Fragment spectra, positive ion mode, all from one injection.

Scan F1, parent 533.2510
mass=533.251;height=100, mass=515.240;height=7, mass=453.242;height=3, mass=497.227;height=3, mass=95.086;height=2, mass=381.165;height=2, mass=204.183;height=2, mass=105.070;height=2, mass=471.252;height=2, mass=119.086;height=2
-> Losses from the precursor: H2O to 515.240. Best ion formula, uncertain: C30H38NaO7+. Confidence 0.60. Energy setting: 27.5.

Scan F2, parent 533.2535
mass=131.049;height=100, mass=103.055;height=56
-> Best ion formula, uncertain: C32H37O7+. Confidence 0.51. Energy setting: 27.5.
Candidates for C32H36O7 [M+H]+, with the chance of each: 0.11 COc1cc2c(c(OC)c1OC)-c1c(cc(OC)c(OC)c1OC(=O)C=Cc1ccccc1)CC(C)C(C)C2; 0.89 other

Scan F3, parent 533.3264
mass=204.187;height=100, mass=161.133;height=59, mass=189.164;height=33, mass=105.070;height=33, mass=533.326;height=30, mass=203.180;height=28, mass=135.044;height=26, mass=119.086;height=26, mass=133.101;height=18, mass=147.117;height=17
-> Fragments with one fitting formula: 161.133 C12H17+, 147.117 C11H15+, 133.101 C10H13+, 119.086 C9H11+, 105.070 C8H9+. Candidate ion formulas, none certain: C34H45O5+ (score 0.77, explains 90%); C26H49N2O7S+ (score 0.12, explains 90%). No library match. Energy setting: 27.5.

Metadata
Study organism: Schisandra chinensis
Mass spectrometer: Q Exactive
Project: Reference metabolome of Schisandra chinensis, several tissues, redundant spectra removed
